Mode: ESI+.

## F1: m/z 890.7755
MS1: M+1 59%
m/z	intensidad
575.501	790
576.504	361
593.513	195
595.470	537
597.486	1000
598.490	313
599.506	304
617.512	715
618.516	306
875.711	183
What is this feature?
Ion formula C55H104NO7+; adduct and structure open. Class: Glycerolipids. (p = 0.97). Retention 7.6 min. Energy setting: 20.
Annotated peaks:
  617.512 C39H69O5+
  593.513 C37H69O5+
  575.501 C37H67O4+

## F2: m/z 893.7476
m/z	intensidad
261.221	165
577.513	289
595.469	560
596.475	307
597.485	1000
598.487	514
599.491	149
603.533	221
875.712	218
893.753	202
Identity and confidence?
Unassigned. Retention 7.6 min. Energy setting: 20.

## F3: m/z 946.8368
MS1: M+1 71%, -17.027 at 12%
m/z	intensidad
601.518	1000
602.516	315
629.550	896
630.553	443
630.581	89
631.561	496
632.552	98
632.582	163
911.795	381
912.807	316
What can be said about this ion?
Ion formula C59H112NO7+; adduct and structure open. Class: Glycerolipids. A better scan would help confirm this. (p = 0.90). Retention 7.7 min. Energy setting: 20.
Annotated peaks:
  912.807 C58H106NO6+
  632.582 C37H78NO6+
  631.561 C41H75O4+
  630.581 C41H76NO3+
  629.550 C41H73O4+
  602.516 C38H68NO4+
  601.518 C39H69O4+

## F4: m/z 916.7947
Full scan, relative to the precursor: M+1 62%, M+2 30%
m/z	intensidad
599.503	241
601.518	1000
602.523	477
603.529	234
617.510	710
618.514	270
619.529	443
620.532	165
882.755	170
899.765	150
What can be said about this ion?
Ion formula probably C57H106NO7+. Retention 7.7 min. Energy setting: 20.
Annotated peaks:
  899.765 C57H103O7+
  882.755 C56H100NO6+
  619.529 C39H71O5+
  617.510 C39H69O5+
  601.518 C39H69O4+
  599.503 C39H67O4+

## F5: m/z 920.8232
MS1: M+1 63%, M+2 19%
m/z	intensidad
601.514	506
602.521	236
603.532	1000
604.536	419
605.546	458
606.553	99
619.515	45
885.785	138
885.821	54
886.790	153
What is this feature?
Ion formula probably C57H110NO7+. Retention 7.7 min. Energy setting: 20.
Annotated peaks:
  886.790 C56H104NO6+
  885.785 C57H105O6+
  605.546 C39H73O4+
  603.532 C39H71O4+

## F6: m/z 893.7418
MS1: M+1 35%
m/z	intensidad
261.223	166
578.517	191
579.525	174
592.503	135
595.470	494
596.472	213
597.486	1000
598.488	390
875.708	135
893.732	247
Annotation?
Ion formula C57H98NO6+; adduct and structure open. Class: Glycerolipids. What was isolated is the M+1 isotope of that ion. (p = 0.92). Retention 7.7 min. Energy setting: 20.

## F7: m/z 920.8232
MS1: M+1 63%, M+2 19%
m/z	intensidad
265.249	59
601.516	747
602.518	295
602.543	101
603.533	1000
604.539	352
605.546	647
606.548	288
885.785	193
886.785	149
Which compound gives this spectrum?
Ion formula probably C57H110NO7+. (p = 0.87). Retention 7.7 min. Energy setting: 20.
Annotated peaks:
  886.785 C56H104NO6+
  885.785 C57H105O6+
  605.546 C39H73O4+
  603.533 C39H71O4+

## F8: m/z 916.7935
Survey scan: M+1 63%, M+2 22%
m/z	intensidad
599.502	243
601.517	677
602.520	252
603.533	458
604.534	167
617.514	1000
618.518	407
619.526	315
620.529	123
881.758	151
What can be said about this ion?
Ion formula probably C57H106NO7+. Retention 7.7 min. Energy setting: 20.
Annotated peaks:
  881.758 C57H101O6+
  619.526 C39H71O5+
  617.514 C39H69O5+
  603.533 C39H71O4+
  601.517 C39H69O4+
  599.502 C39H67O4+

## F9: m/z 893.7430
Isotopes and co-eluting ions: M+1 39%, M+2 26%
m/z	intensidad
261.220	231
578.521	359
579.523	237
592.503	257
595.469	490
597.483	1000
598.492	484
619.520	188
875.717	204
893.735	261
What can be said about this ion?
Ion formula C57H98NO6+; adduct and structure open. Class: Glycerolipids. What was isolated is the M+1 isotope of that ion. (p = 0.91). Retention 7.7 min. Energy setting: 20.

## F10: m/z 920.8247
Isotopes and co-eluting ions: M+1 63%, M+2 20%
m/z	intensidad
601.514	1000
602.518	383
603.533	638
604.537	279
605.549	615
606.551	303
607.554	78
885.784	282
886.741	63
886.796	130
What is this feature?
Ion formula C57H110NO7+; adduct and structure open. Retention 7.7 min. Energy setting: 20.

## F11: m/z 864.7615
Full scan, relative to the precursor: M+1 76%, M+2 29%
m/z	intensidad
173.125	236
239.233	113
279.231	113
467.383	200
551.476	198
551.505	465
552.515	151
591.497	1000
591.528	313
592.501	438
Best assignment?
Ion formula probably C53H102NO7+. Retention 7.7 min. Energy setting: 20.
Annotated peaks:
  591.497 C37H67O5+
  551.505 C35H67O4+
  279.231 C18H31O2+

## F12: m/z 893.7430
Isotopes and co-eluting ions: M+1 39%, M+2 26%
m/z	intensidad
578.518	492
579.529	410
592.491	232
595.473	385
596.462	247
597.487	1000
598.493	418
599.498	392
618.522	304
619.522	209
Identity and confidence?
Ion formula C57H98NO6+; adduct and structure open. Class: Glycerolipids. What was isolated is the M+1 isotope of that ion. (p = 0.91). Retention 7.7 min. Energy setting: 20.

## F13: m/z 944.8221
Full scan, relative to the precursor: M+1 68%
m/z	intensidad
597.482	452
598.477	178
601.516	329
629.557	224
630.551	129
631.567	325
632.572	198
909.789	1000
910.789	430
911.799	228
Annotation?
Ion formula probably C59H110NO7+. A better scan would help confirm this. (p = 0.72). Retention 7.7 min. Energy setting: 20.
Annotated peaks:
  911.799 C58H105NO6+•
  910.789 C58H104NO6+
  909.789 C59H105O6+
  632.572 C41H76O4+•
  631.567 C41H75O4+
  601.516 C39H69O4+

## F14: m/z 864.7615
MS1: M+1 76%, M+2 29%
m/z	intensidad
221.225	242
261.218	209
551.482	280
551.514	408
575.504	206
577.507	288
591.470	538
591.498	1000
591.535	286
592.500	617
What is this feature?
Ion formula C53H102NO7+; adduct and structure open. A better scan would help confirm this. Retention 7.7 min. Energy setting: 20.

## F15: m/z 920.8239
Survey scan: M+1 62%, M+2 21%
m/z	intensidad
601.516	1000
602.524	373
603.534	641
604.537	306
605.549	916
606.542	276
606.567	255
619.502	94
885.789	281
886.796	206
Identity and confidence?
Ion formula C57H110NO7+; adduct and structure open. Class: Glycerolipids. (p = 0.99). Retention 7.8 min. Energy setting: 20.
Annotated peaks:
  886.796 C57H106O6+•
  885.789 C57H105O6+
  606.542 C38H72NO4+
  605.549 C39H73O4+
  603.534 C39H71O4+
  602.524 C39H70O4+•

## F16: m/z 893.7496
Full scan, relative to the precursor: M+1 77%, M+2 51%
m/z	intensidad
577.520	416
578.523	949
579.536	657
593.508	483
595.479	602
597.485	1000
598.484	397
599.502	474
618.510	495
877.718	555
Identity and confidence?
Unassigned. Retention 7.8 min. Energy setting: 20.

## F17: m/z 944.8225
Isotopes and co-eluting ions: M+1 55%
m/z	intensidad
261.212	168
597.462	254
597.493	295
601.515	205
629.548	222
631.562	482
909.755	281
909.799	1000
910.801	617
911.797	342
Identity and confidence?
Ion formula probably C59H110NO7+. (p = 0.65). Retention 7.8 min. Energy setting: 20.
Annotated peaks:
  911.797 C58H105NO6+•
  910.801 C59H106O6+•
  631.562 C41H75O4+
  629.548 C41H73O4+
  601.515 C39H69O4+
  597.462 C34H63NO7+•

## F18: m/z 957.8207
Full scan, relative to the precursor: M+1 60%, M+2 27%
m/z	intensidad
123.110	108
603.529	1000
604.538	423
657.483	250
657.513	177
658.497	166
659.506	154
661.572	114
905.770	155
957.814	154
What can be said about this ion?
Ion formula probably C59H109N2O7+. (p = 0.56). Retention 7.8 min. Energy setting: 20.
Annotated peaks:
  957.814 C59H109N2O7+ (precursor)
  905.770 C58H101N2O5+
  657.513 C41H69O6+
  603.529 C34H71N2O6+
Possible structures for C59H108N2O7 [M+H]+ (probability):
  CCCCCC=CCC=CCCCCCCCC(=O)OC(COC(=O)CCCCCCCC=CCCCCCCCC(=O)NCCN)COC(=O)CCCCCCCCCCCCCCCCC: 21%
  other: 79%

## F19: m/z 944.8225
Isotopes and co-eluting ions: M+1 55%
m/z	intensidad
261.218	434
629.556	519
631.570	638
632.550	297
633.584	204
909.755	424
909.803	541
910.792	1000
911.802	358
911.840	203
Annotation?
Ion formula probably C59H110NO7+. (p = 0.74). Retention 7.8 min. Energy setting: 20.
Annotated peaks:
  910.792 C58H104NO6+
  633.584 C41H77O4+
  632.550 C36H74NO7+
  631.570 C41H75O4+

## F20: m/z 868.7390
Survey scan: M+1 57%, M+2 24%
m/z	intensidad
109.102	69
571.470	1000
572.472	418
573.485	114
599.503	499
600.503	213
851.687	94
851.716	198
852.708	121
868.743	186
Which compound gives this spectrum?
Ion formula C55H98NO6+; adduct and structure open. A better scan would help confirm this. (p = 0.93). Retention 7.8 min. Energy setting: 20.
Annotated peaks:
  868.743 C55H98NO6+ (precursor)
  852.708 C54H94NO6+
  851.716 C55H95O6+
  599.503 C39H67O4+
  573.485 C37H65O4+
  571.470 C37H63O4+
  109.102 C8H13+

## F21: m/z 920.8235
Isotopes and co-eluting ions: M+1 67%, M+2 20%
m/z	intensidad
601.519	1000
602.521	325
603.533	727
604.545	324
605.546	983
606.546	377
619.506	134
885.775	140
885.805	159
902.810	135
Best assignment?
Ion formula C57H110NO7+; adduct and structure open. Retention 7.8 min. Energy setting: 20.

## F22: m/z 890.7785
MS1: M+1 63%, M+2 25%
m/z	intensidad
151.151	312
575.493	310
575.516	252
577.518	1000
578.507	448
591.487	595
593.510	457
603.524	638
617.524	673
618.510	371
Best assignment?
Ion formula probably C55H104NO7+. (p = 0.79). Retention 7.8 min. Energy setting: 20.
Annotated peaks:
  618.510 C38H68NO5+
  593.510 C37H69O5+
  591.487 C36H65NO5+•
  577.518 C37H69O4+
  575.493 C36H65NO4+•

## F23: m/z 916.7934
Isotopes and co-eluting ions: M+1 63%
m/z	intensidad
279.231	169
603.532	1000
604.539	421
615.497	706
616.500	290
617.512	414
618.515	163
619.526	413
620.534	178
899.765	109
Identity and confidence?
Ion formula probably C57H106NO7+. Retention 7.8 min. Energy setting: 20.
Annotated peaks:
  899.765 C57H103O7+
  620.534 C39H72O5+•
  619.526 C39H71O5+
  617.512 C39H69O5+
  615.497 C39H67O5+
  604.539 C39H72O4+•
  603.532 C39H71O4+
  279.231 C18H31O2+

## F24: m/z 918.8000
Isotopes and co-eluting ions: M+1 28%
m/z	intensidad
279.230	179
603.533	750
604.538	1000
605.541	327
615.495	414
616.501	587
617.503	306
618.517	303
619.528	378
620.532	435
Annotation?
Ion formula C57H106NO7+; adduct and structure open. What was isolated is the M+2 isotope of that ion. Retention 7.8 min. Energy setting: 20.

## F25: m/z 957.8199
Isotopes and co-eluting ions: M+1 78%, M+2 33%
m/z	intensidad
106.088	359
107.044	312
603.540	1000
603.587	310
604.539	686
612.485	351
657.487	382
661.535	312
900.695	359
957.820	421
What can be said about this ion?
Ion formula probably C59H109N2O7+. This ion alone may not settle the call. (p = 0.78). Retention 7.8 min. Energy setting: 20.
Annotated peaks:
  957.820 C59H109N2O7+ (precursor)
  612.485 C35H66NO7+
  107.044 C2H7N2O3+

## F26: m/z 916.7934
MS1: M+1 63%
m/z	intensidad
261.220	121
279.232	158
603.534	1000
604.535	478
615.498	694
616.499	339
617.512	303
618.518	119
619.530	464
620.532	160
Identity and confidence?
Ion formula probably C57H106NO7+. Retention 7.8 min. Energy setting: 20.
Annotated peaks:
  619.530 C39H71O5+
  617.512 C39H69O5+
  615.498 C39H67O5+
  603.534 C39H71O4+
  279.232 C18H31O2+
  261.220 C18H29O+

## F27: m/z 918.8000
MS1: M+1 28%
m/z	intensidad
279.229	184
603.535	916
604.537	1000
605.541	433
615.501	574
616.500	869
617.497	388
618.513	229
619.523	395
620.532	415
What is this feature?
Ion formula C57H106NO7+; adduct and structure open. What was isolated is the M+2 isotope of that ion. (p = 0.97). Retention 7.8 min. Energy setting: 20.

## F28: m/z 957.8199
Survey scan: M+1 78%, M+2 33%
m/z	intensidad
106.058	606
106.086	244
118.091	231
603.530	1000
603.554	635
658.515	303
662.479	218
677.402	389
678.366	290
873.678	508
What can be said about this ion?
Ion formula C59H109N2O7+; adduct and structure open. This ion alone may not settle the call. Retention 7.9 min. Energy setting: 20.

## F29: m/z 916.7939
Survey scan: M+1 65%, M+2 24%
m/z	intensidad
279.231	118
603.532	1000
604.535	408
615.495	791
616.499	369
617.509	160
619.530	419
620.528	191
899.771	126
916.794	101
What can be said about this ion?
Ion formula probably C57H106NO7+. Retention 7.9 min. Energy setting: 20.
Annotated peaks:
  916.794 C57H106NO7+ (precursor)
  899.771 C57H103O7+
  620.528 C38H70NO5+
  619.530 C39H71O5+
  615.495 C39H67O5+
  603.532 C39H71O4+
  279.231 C18H31O2+

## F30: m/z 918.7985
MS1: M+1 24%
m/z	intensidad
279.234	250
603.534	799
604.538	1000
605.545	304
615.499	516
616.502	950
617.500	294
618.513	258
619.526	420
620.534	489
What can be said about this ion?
Ion formula C57H106NO7+; adduct and structure open. Class: Glycerolipids. What was isolated is the M+2 isotope of that ion. (p = 0.96). Retention 7.9 min. Energy setting: 20.

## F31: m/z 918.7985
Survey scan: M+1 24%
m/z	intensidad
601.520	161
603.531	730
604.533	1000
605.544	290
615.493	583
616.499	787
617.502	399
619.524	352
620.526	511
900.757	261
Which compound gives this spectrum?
Ion formula C57H106NO7+; adduct and structure open. Class: Glycerolipids. What was isolated is the M+2 isotope of that ion. (p = 0.97). Retention 7.9 min. Energy setting: 20.

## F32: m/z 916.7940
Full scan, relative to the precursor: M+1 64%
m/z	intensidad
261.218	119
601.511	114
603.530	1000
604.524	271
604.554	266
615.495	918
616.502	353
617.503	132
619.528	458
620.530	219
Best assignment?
Ion formula C57H106NO7+; adduct and structure open. (p = 0.99). Retention 7.9 min. Energy setting: 20.
Annotated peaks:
  619.528 C39H71O5+
  616.502 C39H68O5+•
  615.495 C39H67O5+
  604.554 C35H74NO6+
  601.511 C38H67NO4+•

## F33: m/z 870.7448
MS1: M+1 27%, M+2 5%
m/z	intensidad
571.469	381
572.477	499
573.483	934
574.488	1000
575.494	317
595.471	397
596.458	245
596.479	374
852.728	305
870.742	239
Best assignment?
Ion formula C55H98NO6+; adduct and structure open. What was isolated is the M+2 isotope of that ion. Retention 7.9 min. Energy setting: 20.

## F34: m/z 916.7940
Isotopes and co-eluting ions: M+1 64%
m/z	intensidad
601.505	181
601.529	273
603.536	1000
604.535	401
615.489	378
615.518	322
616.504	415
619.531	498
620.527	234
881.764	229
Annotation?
Ion formula probably C57H106NO7+. (p = 0.58). Retention 7.9 min. Energy setting: 20.
Annotated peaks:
  881.764 C57H101O6+
  620.527 C38H70NO5+
  619.531 C39H71O5+
  616.504 C39H68O5+•
  615.518 C36H71O7+
  615.489 C38H65NO5+•
  603.536 C39H71O4+
  601.505 C35H69O7+

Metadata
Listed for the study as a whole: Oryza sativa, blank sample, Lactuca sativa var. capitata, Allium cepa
Mass spectrometer: Waters Xevo G2 Q-Tof
Run details: organism: Cucurbita maxima; tissue: seed
Title: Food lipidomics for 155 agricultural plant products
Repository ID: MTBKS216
